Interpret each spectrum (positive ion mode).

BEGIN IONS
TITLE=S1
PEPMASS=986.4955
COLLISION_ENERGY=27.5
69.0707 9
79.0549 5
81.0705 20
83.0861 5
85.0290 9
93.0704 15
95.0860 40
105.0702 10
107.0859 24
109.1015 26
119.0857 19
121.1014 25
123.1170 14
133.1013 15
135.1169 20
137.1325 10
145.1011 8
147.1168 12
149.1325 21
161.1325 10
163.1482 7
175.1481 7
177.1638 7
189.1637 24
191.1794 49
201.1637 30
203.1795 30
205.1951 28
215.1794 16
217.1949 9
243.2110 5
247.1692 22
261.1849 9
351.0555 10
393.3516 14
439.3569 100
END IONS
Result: Fragment formulas: 439.3569 C30H47O2+, 191.1794 C14H23+. Tentatively COC(=O)COC1OC2C(O)C(OC3CCC4(C)C(CCC5(C)C4CC=C4C6CC(C)(C)CCC6(C(=O)OC6OC(CO)C(O)C(O)C6O)CCC45C)C3(C)C)OC(C(=O)O)C2OC1(O)C(=O)O or a related isomer (C48H72O20, [M+NH4]+). Likely class: Prenol lipids. Estimated probability 0.51.

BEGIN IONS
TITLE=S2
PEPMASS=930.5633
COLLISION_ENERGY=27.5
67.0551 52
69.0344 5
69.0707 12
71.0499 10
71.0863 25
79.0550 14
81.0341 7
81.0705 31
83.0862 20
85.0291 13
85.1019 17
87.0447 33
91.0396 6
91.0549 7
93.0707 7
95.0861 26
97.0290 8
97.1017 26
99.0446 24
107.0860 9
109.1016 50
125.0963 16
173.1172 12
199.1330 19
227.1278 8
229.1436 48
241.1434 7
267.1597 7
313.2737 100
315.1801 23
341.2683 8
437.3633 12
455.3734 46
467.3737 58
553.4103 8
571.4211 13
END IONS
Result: Main product ions: 467.3737 C28H51O5+, 313.2737 C19H37O3+, 67.0551 C5H7+. Ion C44H84NO19+, likely [M+NH4]+ of C44H80O19; structure open. Estimated probability 0.82.

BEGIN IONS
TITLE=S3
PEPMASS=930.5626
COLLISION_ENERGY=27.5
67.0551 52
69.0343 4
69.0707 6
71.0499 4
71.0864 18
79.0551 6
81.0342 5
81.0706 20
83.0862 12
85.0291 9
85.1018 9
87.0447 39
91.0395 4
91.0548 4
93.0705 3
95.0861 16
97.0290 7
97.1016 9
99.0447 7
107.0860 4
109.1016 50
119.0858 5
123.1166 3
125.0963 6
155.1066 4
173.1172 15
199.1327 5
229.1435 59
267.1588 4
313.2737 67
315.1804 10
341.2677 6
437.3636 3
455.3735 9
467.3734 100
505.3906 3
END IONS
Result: Fragment formulas: 467.3734 C28H51O5+, 313.2737 C19H37O3+, 229.1435 C12H21O4+. Ion C44H84NO19+, likely [M+NH4]+ of C44H80O19; structure open. Estimated probability 0.82.

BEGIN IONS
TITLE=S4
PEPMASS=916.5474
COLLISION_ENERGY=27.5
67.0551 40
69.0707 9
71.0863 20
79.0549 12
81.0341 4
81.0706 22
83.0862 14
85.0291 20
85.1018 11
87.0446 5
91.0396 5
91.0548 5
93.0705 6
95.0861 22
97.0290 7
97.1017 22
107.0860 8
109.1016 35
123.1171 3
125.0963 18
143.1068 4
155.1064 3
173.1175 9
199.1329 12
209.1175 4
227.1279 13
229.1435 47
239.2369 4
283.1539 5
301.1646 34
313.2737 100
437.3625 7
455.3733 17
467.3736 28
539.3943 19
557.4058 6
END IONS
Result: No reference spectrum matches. No confident formula. Fragments with one fitting formula: 109.1016 C8H13+, 97.1017 C7H13+, 95.0861 C7H11+.

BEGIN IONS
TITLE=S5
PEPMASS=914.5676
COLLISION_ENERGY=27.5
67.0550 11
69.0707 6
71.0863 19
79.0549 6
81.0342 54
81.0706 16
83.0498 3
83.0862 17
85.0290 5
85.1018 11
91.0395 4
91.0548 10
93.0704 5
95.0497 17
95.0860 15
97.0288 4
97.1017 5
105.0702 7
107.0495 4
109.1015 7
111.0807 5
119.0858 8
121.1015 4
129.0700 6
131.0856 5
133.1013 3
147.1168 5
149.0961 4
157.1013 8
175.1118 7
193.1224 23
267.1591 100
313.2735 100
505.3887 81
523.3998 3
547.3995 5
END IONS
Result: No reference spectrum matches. No confident formula. Fragments with one fitting formula: 95.0497 C6H7O+, 83.0862 C6H11+, 81.0342 C5H5O+.

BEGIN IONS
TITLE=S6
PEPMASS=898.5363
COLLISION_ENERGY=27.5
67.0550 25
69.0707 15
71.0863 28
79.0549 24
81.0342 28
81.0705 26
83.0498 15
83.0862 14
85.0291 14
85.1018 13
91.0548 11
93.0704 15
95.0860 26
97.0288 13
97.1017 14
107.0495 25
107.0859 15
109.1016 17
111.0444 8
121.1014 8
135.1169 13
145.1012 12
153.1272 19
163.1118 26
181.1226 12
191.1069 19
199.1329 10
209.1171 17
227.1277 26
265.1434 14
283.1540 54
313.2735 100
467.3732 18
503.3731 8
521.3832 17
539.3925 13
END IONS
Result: Best ion formula, uncertain: C43H80NO18+.

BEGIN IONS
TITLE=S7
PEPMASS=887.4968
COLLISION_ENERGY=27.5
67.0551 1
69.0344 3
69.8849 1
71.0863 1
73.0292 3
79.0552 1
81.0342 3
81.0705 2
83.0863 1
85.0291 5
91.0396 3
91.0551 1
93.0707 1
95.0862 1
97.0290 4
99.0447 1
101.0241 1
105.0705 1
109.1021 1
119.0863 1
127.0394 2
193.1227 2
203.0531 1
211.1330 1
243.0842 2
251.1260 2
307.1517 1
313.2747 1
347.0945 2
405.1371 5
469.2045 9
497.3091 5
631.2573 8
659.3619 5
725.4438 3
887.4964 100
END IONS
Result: Ion C43H76NaO17+, likely [M+Na]+ of C43H76O17; structure open. Estimated probability 0.76.

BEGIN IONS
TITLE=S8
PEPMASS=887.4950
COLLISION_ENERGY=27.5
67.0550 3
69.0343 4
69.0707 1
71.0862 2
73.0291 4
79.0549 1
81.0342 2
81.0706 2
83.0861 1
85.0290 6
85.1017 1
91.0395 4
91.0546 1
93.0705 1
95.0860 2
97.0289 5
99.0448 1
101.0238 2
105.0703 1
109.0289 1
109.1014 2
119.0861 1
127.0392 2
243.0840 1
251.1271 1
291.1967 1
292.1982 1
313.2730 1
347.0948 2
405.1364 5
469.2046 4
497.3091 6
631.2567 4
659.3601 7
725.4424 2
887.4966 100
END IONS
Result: Main product ions: 497.3091 C25H46NaO8+, 97.0289 C5H5O2+, 85.0290 C4H5O2+. Ion C43H76NaO17+, likely [M+Na]+ of C43H76O17; structure open. Estimated probability 0.76.

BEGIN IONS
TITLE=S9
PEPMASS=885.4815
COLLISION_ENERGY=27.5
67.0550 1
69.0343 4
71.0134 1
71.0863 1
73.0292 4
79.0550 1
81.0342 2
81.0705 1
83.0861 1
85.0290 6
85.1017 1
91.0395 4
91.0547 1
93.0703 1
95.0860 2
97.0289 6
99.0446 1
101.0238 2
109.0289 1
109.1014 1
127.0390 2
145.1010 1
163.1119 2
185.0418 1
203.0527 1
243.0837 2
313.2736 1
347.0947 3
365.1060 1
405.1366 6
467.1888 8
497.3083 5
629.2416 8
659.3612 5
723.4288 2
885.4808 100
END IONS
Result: Fragments: 629.2416 C27H42NaO15+, 467.1888 C21H32NaO10+, 85.0290 C4H5O2+. Ion C43H74NaO17+, likely [M+Na]+ of C43H74O17; structure open. Estimated probability 0.81.

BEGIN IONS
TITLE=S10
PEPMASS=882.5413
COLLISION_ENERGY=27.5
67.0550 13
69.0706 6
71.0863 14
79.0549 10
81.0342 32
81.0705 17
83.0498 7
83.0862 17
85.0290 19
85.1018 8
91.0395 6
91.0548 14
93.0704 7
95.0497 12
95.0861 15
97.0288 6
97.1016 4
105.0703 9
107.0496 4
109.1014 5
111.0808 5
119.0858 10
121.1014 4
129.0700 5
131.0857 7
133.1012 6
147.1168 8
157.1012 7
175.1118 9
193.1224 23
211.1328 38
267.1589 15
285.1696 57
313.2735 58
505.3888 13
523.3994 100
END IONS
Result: Assigned ions: 523.3994 C31H55O6+, 313.2735 C19H37O3+. Ion C43H80NO17+, likely [M+NH4]+ of C43H76O17; structure open. Estimated probability 0.81.

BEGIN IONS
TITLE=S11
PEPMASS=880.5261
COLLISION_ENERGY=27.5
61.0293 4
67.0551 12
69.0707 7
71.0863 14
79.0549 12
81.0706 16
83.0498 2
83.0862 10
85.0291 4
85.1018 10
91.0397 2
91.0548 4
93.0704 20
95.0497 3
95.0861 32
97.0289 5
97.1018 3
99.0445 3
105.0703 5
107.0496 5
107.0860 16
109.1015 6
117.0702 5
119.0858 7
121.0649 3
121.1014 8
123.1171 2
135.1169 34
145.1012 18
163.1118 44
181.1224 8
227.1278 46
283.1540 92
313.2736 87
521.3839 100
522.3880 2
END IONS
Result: Assigned ions: 521.3839 C31H53O6+, 313.2736 C19H37O3+, 283.1540 C15H23O5+. Ion C43H78NO17+, likely [M+NH4]+ of C43H74O17; structure open. Estimated probability 0.77.

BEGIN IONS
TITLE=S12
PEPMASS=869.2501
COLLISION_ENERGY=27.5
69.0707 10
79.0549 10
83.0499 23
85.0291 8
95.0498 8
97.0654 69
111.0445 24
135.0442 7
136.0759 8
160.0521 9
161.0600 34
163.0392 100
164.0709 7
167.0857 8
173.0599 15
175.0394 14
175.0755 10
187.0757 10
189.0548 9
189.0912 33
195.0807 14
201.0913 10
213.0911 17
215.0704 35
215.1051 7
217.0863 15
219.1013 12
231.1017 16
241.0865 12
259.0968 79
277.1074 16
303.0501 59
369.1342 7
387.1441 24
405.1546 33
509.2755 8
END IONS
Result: Fragments: 303.0501 C15H11O7+, 259.0968 C15H15O4+, 215.0704 C13H11O3+, 163.0392 C9H7O3+, 161.0600 C10H9O2+, 97.0654 C6H9O+. Best ion formula, uncertain: C42H45O20+. Estimated probability 0.59.

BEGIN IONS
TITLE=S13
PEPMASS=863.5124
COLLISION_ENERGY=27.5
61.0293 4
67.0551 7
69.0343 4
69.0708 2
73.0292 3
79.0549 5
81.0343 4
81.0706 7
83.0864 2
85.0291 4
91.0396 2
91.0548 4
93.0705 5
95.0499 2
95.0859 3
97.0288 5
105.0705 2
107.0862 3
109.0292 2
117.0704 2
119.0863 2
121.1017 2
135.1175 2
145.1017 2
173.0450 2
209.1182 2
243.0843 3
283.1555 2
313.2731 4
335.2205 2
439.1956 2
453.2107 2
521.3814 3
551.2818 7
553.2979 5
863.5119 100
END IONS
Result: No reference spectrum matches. No confident formula. Fragments with one fitting formula: 97.0288 C5H5O2+, 93.0705 C7H9+, 79.0549 C6H7+.

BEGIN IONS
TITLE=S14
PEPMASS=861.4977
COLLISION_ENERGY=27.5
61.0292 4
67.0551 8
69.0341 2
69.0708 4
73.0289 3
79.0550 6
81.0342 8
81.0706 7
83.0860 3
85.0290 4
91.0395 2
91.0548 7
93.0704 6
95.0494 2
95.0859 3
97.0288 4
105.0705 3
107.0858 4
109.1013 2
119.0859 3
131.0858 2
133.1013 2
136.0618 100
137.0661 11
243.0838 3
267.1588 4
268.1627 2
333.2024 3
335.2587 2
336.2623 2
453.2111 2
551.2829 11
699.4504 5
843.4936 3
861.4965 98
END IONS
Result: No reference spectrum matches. No confident formula. Fragments with one fitting formula: 136.0618 C5H6N5+, 93.0704 C7H9+, 91.0548 C7H7+. Commonly read as 136.0618 (protonated adenine), though other structures fit.

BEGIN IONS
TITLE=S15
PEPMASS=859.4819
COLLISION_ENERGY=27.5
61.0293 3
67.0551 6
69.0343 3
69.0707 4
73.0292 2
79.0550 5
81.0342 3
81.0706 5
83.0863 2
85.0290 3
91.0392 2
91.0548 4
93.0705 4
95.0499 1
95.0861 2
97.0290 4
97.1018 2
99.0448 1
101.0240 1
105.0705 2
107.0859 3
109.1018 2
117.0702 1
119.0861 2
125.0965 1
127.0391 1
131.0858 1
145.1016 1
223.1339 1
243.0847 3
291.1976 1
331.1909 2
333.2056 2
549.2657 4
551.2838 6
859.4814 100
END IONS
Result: Main product ions: 551.2838 C27H44NaO10+, 81.0706 C6H9+, 67.0551 C5H7+. Best ion formula, uncertain: C45H72NaO14+. Estimated probability 0.65.

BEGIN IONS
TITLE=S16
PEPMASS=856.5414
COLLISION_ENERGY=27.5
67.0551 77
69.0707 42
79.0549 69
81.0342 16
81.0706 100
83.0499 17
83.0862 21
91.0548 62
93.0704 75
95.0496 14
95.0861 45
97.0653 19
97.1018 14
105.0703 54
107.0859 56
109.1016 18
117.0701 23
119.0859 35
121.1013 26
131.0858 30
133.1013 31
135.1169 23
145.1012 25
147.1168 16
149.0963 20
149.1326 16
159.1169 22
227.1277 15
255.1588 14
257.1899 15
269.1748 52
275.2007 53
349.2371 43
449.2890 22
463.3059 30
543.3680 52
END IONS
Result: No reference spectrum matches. No confident formula. Fragments with one fitting formula: 93.0704 C7H9+, 91.0548 C7H7+, 81.0706 C6H9+. Commonly read as 91.0548 (benzyl or tropylium), though other structures fit.

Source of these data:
Study organism: Gardenia jasminoides
Instrument: Q Exactive
Title: Reference metabolome of Gardenia jasminoides, several tissues, redundant spectra removed
